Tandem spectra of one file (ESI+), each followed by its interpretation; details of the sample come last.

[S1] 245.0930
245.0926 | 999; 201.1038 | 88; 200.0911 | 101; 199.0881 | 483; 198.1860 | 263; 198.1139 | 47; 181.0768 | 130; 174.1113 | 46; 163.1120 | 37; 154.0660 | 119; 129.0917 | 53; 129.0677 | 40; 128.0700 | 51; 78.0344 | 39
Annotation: Likely formula C13H12N2O3 ([M+H]+, ion C13H13N2O3+). (p = 0.81). It comes off at 3.0 min.
Annotated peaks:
- m/z 78.0344 C5H4N+ (loss of C8H9NO3)
- m/z 154.0660 C11H8N+ (loss of C2H5NO3)
- m/z 181.0768 C12H9N2+ (loss of CH2O2 + H2O)
- m/z 199.0881 C12H11N2O+ (loss of CH2O2)
- m/z 245.0926 precursor

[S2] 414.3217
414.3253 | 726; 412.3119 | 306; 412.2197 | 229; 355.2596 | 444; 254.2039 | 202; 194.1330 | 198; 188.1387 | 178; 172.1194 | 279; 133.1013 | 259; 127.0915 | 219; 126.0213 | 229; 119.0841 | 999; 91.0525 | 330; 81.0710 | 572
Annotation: Small ions: 172.1194 C6H14N5O+, 133.1013 C10H13+. No formula scored well. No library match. It comes off at 4.5 min.

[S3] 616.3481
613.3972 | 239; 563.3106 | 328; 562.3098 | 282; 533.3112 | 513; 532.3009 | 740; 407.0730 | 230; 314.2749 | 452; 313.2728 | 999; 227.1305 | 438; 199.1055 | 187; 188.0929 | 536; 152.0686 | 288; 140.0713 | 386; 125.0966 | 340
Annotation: Likely formula C27H54NO12P ([M+H]+, ion C27H55NO12P+). Class: Glycerophospholipids. This scan alone may not settle the call. (p = 0.78). It comes off at 4.9 min.
Annotated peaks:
- m/z 125.0966 C8H13O+
- m/z 140.0713 C7H10NO2+
- m/z 188.0929 C8H14NO4+
- m/z 227.1305 C15H17NO+•
- m/z 313.2728 C19H37O3+
- m/z 533.3112 C23H50O11P+ (loss of C4H5NO)
Chance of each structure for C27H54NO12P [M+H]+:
- CCCCCCCCCCCCCCCC(=O)OCC(O)COP(=O)(O)OCCNCC1(O)OCC(O)C(O)C1O, p=0.28
- CCCCCCCCCCCCCCCC(=O)OC(CO)COP(=O)(O)OCCNCC1(O)OCC(O)C(O)C1O, p=0.09
- other, p=0.63

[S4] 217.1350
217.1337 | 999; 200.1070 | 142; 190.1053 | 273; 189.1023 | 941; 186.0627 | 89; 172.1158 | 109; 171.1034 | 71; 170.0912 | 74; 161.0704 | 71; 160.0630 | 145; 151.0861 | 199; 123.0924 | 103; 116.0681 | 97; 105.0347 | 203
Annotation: Candidate ion formulas, none certain: C13H17N2O+ (score 0.89, explains 43%). The first would be C13H16N2O as [M+H]+. If C13H17N2O+: peaks explained: 200.1070 C13H14NO+, 189.1023 C11H13N2O+, 161.0704 C9H9N2O+, 151.0861 C8H11N2O+, 123.0924 C7H11N2+. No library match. It comes off at 3.7 min.

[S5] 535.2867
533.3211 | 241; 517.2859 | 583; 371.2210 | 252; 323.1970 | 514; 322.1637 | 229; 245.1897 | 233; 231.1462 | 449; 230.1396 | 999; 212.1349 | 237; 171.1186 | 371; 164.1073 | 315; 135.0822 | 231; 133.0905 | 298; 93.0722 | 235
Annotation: Small ions: 164.1073 C10H14NO+. No formula scored well. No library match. It comes off at 3.2 min.

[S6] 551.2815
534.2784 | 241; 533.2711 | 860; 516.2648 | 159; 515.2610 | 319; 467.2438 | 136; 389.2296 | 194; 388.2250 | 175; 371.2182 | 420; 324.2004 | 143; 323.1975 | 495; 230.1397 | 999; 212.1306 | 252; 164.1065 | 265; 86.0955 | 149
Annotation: Neutral losses: H2O to 533.2711, 2 H2O to 515.2610, C6H10O5 to 389.2296, C6H12O6 to 371.2182. No formula scored well. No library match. It comes off at 3.0 min.

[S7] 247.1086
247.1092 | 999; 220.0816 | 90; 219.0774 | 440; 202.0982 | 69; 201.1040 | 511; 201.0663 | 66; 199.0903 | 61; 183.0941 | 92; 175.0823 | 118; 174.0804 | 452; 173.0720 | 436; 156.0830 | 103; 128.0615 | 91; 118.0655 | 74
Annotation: The ion is C13H15N2O3+. This scan alone may not settle the call. It comes off at 3.1 min.

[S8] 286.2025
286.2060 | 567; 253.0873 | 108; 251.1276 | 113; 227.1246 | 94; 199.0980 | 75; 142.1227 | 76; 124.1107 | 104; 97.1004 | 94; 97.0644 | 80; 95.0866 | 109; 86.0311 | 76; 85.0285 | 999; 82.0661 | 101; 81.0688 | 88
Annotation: Small ions: 85.0285 C4H5O2+, 82.0661 C5H8N+. Candidate ion formulas, none certain: C15H28NO4+ (score 0.25, explains 33%). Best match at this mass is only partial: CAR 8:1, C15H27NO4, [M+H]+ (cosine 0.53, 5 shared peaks). It comes off at 3.0 min.

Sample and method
Organism or sample type: Homo sapiens
Acquired on: maXis
Extract: 90% ethanol
Material: stool
Treatment: antibiotic use: <1 week
Cesarean delivery: No
Clinical group: rotavirus vaccine responder
Project: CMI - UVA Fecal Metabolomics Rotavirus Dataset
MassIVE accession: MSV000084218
